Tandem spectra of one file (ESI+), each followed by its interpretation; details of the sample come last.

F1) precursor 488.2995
133.0645 100 C9H9O+
249.1119 77 C14H17O4+
488.2996 47 C28H42NO6+ (precursor)
482.3237 32
309.1700 21 C17H25O5+ (loss of C11H17NO)
231.1000 19 C14H15O3+
481.1995 14
135.0786 13
465.2243 13
291.1578 11 C17H23O4+ (loss of C11H19NO2)
177.1280 11 C12H17O+
119.0838 11
415.2094 8 C24H31O6+ (loss of C4H11N)
425.2334 8 C26H33O5+ (loss of C2H9NO)
Interpretation: Ion formula probably C28H42NO6+. (p = 0.50). Retention 1.3 min.

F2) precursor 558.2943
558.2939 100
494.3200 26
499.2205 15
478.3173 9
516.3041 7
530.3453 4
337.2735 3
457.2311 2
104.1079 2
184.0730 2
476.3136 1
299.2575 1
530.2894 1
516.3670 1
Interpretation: Candidate ion formulas, none certain: C26H50KNO7P+, score 0.09. Precursor loses C3H9N to 499.2205. Retention 1.3 min.

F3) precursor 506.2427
433.1530 100 C19H31O7P2+ (loss of C4H11N)
489.2163 98 C23H39O7P2+ (loss of NH3)
487.3594 90
377.0907 87 C15H23O7P2+ (loss of C8H19N)
482.4038 53
321.0279 29 C11H15O7P2+ (loss of C12H27N)
283.1739 21
506.2417 19 C23H42NO7P2+ (precursor)
465.3763 9
335.1766 9 C19H28O3P+ (loss of C4H14NO4P)
484.4112 8
147.0193 7 C5H8O3P+
279.1138 5 C15H20O3P+
443.3355 4
Interpretation: C23H42NO7P2+; most likely C23H38O7P2 as [M+NH4]+. No structure assigned. (p = 0.77). Retention 2.1 min.
Chance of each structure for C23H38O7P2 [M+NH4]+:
CC(C)(C)c1cc(C(C)(C)C)c(OP2OCC3(CO2)COP(=O)(O)OC3)c(C(C)(C)C)c1 (in silico) (0.18)
none of these (0.82)

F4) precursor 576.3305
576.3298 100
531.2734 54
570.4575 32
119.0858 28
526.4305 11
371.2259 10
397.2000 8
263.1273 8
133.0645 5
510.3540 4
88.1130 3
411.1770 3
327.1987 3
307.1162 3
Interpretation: Precursor loses C2H7N to 531.2734. Small ions: 119.0858 C9H11+. Retention 2.1 min.

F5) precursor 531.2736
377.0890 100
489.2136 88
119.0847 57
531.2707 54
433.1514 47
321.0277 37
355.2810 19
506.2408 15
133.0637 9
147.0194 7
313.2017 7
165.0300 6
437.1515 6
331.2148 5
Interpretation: Ion formula probably C33H39O6+. This ion alone may not settle the call. Much of the strong signal is not assigned to this ion. Retention 2.3 min.

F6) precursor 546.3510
546.3534 100 C26H54NNaO7P+ (precursor)
487.2798 33 C23H45NaO7P+ (loss of C3H9N)
524.3707 21
104.1077 4
530.3787 3
184.0729 3
506.3607 3 C26H53NO6P+ (loss of HNaO)
341.3052 3 C21H41O3+
146.9814 1 C2H5NaO4P+
471.3049 1
Interpretation: Likely the lipid LPC 18:0 or its isomer PC O-18:0 (C26H54NO7P, [M+Na]+). (p = 0.74). Retention 2.5 min.

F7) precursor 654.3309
637.3003 100 C33H51O8P2+ (loss of NH3)
581.2384 73 C29H43O8P2+ (loss of C4H11N)
525.1766 26 C25H35O8P2+ (loss of C8H19N)
654.3267 22 C33H54NO8P2+ (precursor)
638.3599 13
638.9482 13
639.1452 11
393.0851 10 C15H23O8P2+
639.3370 8
337.0227 8 C11H15O8P2+
469.1161 7 C21H27O8P2+ (loss of C12H27N)
639.5469 6
638.7799 5
635.2665 5
Interpretation: [M+NH4]+ of C33H50O8P2; best candidate, uncertain: CC(C)(C)c1ccc(OP2(=O)OCC3(CO2)COP(=O)(Oc2ccc(C(C)(C)C)cc2C(C)(C)C)OC3)c(C(C)(C)C)c1. (p = 0.61). Retention 2.7 min.
Chance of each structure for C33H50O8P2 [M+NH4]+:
CC(C)(C)c1ccc(OP2(=O)OCC3(CO2)COP(=O)(Oc2ccc(C(C)(C)C)cc2C(C)(C)C)OC3)c(C(C)(C)C)c1 (0.61)
none of these (0.39)

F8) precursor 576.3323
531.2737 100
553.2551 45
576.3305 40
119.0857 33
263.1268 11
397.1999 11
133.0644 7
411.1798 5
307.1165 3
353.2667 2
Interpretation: Precursor loses C2H7N to 531.2737. Small ions: 119.0857 C9H11+. Retention 2.8 min.

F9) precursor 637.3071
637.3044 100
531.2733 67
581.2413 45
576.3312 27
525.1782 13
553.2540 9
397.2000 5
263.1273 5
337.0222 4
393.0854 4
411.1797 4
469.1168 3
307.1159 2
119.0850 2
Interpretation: Ion formula probably C33H51O8P2+. This ion alone may not settle the call. Retention 2.8 min.

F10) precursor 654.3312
637.3032 100 C33H51O8P2+ (loss of NH3)
581.2416 39 C29H43O8P2+ (loss of C4H11N)
654.3303 20 C33H54NO8P2+ (precursor)
525.1788 8 C25H35O8P2+ (loss of C8H19N)
393.0847 2
Interpretation: [M+NH4]+ of C33H50O8P2; best candidate, uncertain: CC(C)(C)c1ccc(OP2(=O)OCC3(CO2)COP(=O)(Oc2ccc(C(C)(C)C)cc2C(C)(C)C)OC3)c(C(C)(C)C)c1. (p = 0.63). Retention 2.8 min.
Chance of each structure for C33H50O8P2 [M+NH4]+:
CC(C)(C)c1ccc(OP2(=O)OCC3(CO2)COP(=O)(Oc2ccc(C(C)(C)C)cc2C(C)(C)C)OC3)c(C(C)(C)C)c1 (0.63)
none of these (0.37)

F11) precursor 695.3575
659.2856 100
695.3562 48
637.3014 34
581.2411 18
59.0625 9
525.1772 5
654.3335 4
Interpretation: Ion formula probably C35H57N2O8P2+. This ion alone may not settle the call. Retention 2.9 min.

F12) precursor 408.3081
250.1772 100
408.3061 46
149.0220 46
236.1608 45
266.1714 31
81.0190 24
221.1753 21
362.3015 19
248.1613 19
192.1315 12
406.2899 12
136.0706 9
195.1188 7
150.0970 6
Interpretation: The ion is C24H42NO4+. A better scan would help confirm this. Much of the strong signal is not assigned to this ion. Retention 3.0 min.

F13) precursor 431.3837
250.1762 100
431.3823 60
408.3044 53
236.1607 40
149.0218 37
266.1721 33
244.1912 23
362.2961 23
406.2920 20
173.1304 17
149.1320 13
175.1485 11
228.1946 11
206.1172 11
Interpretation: Small ions: 149.1320 C11H17+. Retention 3.1 min.

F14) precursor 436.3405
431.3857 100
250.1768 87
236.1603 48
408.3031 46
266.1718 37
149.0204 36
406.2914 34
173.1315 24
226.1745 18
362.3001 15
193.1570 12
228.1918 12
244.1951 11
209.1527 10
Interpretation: The ion is C26H46NO4+. A better scan would help confirm this. Much of the strong signal is not assigned to this ion. Retention 3.1 min.

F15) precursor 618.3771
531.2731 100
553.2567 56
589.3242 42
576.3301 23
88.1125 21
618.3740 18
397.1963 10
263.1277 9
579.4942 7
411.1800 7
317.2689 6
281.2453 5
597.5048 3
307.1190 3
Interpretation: Precursor loses C3H6 to 576.3301. Small ions: 88.1125 C5H14N+. Retention 3.1 min.

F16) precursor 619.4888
219.1736 100 C15H23O+
619.4858 58 C36H68NaO6+ (precursor)
597.3992 54
341.2381 9
580.3704 8
359.2464 7
339.2482 7 C18H36NaO4+
607.4957 6
327.2864 5
383.2789 5 C22H39O5+
597.4478 4
401.2975 3
597.4735 3
351.3029 2
Interpretation: Ion formula probably C36H68NaO6+. This ion alone may not settle the call. (p = 0.76). Retention 3.2 min.

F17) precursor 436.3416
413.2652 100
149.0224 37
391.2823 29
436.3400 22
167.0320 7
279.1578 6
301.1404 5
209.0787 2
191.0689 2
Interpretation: The ion is C26H46NO4+. A better scan would help confirm this. Much of the strong signal is not assigned to this ion. Retention 3.6 min.

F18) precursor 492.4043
102.1279 100 C6H16N+
492.4015 78 C30H54NO4+ (precursor)
336.3259 73 C22H42NO+ (loss of C8H12O3)
319.2976 44 C22H39O+ (loss of C8H15NO3)
475.2942 33
363.1698 33
419.2360 24
307.1084 13
301.2862 11
336.1297 10
251.0444 8
149.0229 8 C8H5O3+
60.0827 7
336.2146 5 C19H30NO4+ (loss of C11H24)
Interpretation: Ion formula probably C30H54NO4+. A better scan would help confirm this. (p = 0.73). Retention 3.8 min.

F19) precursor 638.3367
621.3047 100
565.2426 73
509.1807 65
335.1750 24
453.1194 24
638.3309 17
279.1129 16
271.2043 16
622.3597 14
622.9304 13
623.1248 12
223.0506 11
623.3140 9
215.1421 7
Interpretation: Ion formula probably C33H54NO7P2+. Retention 4.7 min.

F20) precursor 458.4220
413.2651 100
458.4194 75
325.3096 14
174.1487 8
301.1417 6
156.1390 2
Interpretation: Ion formula probably C27H56NO4+. Much of the strong signal is not assigned to this ion. Retention 5.0 min.

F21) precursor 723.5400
723.5367 100 C39H77N2NaO6P+ (precursor)
664.4651 25 C36H68NNaO6P+ (loss of C3H9N)
540.4729 17
678.5046 7
184.0725 1
721.2225 1
Interpretation: C39H77N2NaO6P+; most likely C39H77N2O6P as [M+Na]+. No structure assigned. Likely class: Sphingolipids. (p = 0.83). Retention 5.4 min.

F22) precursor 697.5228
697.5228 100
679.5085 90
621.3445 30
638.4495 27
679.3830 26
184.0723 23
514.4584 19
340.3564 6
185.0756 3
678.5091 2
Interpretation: Ion formula probably C37H75N2NaO6P+. Retention 5.4 min.

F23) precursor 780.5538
754.5377 100 C42H77NO8P+ (loss of C2H2)
780.5530 97 C44H79NO8P+ (precursor)
184.0732 50 C5H15NO4P+
Interpretation: C44H79NO8P+; most likely C44H78NO8P as [M+H]+. No structure assigned. Likely class: Glycerophospholipids. (p = 0.75). Retention 5.7 min.

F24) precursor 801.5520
801.5477 100 C48H73N4O6+ (precursor)
219.1737 76 C15H23O+
784.5235 31 C48H70N3O6+ (loss of NH3)
728.4604 4 C44H62N3O6+ (loss of C4H11N)
220.1416 3
203.1425 2
798.9794 2
Interpretation: [M+NH4]+ of C48H69N3O6; best candidate, uncertain: Irganox 3114, CC(C)(C)c1cc(Cn2c(=O)n(Cc3cc(C(C)(C)C)c(O)c(C(C)(C)C)c3)c(=O)n(Cc3cc(C(C)(C)C)c(O)c(C(C)(C)C)c3)c2=O)cc(C(C)(C)C)c1O. Likely class: Benzene and substituted derivatives. (p = 0.66). Retention 5.8 min.
Chance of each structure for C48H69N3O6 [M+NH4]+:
Irganox 3114, CC(C)(C)c1cc(Cn2c(=O)n(Cc3cc(C(C)(C)C)c(O)c(C(C)(C)C)c3)c(=O)n(Cc3cc(C(C)(C)C)c(O)c(C(C)(C)C)c3)c2=O)cc(C(C)(C)C)c1O (0.66)
none of these (0.34)

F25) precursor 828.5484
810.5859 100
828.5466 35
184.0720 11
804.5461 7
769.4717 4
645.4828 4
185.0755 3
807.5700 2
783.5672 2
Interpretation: The ion is C46H80NNaO8P+. This ion alone may not settle the call. Much of the strong signal is not assigned to this ion. Retention 6.3 min.

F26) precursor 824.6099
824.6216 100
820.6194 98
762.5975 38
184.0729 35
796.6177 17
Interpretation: Ion formula probably C47H87NO8P+. A better scan would help confirm this. Retention 7.5 min.

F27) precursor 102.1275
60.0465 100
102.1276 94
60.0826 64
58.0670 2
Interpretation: Ion formula probably C6H16N+. Much of the strong signal is not assigned to this ion. Retention 7.9 min.

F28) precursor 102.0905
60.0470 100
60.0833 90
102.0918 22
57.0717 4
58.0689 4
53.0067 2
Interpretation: Ion formula probably C5H12NO+. Much of the strong signal is not assigned to this ion. Retention 8.5 min.

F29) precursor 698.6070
369.3504 100 C27H45+
670.6066 83
698.6028 49 C45H80NO4+ (precursor)
630.6155 12
295.2264 12 C18H31O3+
663.5698 11 C45H75O3+ (loss of H2O + NH3)
604.5978 10
391.2800 9
264.2668 7 C18H34N+
436.3401 4 C26H46NO4+
277.2154 4
147.1164 4
161.1325 3
149.0218 3
Interpretation: C45H80NO4+; most likely C45H76O4 as [M+NH4]+. No structure assigned. Likely class: Steroids and steroid derivatives. (p = 0.94). Retention 8.6 min.

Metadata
Organism or sample type: Homo sapiens
Sample metadata: material: plasma
Project: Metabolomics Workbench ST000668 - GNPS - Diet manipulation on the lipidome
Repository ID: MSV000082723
